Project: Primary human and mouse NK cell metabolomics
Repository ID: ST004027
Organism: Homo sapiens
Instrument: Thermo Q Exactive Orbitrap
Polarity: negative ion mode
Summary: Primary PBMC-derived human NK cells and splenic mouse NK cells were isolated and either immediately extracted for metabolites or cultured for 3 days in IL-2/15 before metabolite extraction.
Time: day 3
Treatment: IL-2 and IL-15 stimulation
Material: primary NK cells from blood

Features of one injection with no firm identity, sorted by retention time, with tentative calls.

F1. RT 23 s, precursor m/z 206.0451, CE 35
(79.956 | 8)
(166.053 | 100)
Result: Formula candidates: C10H8NO4- 0.95. Top candidate: [M-H]- of C10H9NO4.

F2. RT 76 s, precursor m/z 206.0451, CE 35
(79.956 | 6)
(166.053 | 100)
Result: Formula candidates: C10H8NO4- 0.68. Top candidate: [M-H]- of C10H9NO4.

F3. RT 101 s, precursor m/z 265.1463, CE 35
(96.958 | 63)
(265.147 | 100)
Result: Ion formula probably C12H25O4S-.

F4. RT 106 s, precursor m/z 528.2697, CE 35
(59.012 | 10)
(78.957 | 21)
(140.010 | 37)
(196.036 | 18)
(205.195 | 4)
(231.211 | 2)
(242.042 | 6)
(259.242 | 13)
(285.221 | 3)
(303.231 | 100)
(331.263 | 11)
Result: Formula candidates: C28H38N3O7- 0.08.

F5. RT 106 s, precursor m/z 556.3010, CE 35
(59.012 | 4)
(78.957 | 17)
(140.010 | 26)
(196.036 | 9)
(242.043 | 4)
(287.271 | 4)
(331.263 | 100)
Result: Formula candidates: C30H42N3O7- 0.10.

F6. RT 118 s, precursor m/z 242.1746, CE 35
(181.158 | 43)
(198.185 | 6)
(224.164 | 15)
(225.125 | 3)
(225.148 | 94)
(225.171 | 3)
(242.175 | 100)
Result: Ion formula probably C13H24NO3-. The call may need more than this one scan.

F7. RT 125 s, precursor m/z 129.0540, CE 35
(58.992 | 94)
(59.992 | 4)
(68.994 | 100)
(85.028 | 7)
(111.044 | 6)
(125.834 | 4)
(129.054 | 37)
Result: Likely formula C6H10O3 ([M-H]-, ion C6H9O3-). The spectrum may be mixed.

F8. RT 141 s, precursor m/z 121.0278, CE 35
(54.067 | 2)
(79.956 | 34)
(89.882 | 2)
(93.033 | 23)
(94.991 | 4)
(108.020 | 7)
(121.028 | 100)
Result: Mass differences fit CO to 93.033. Small ions: 108.020 C4H2N3O-.

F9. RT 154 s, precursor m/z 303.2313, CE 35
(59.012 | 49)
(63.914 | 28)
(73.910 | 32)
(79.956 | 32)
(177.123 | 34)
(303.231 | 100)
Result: Ion formula probably C20H31O2-. Much of the strong signal is not assigned to this ion.

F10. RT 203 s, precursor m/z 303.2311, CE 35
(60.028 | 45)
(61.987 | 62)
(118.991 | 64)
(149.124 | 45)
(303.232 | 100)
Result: Ion formula probably C20H31O2-. Much of the strong signal is not assigned to this ion.

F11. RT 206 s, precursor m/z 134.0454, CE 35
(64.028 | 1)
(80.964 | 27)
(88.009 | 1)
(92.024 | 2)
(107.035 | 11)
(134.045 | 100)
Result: Mass differences fit HCN to 107.035. Small ions: 107.035 C3H7O4-.

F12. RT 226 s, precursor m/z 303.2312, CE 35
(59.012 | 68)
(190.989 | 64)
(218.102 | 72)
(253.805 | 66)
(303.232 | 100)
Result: Ion formula probably C20H31O2-. Much of the strong signal is not assigned to this ion.

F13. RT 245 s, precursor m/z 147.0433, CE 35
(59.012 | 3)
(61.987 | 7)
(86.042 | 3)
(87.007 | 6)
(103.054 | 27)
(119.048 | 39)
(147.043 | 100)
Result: Mass differences fit CO to 119.048, CO2 to 103.054.

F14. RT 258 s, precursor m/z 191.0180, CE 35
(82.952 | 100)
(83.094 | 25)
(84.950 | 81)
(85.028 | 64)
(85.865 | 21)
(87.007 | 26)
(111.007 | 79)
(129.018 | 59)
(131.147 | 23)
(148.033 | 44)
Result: Ion formula probably C6H7O7-. Much of the strong signal is not assigned to this ion.

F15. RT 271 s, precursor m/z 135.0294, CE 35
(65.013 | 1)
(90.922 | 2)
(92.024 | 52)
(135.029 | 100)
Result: Ion formula probably C4H7O5-. The call may need more than this one scan.
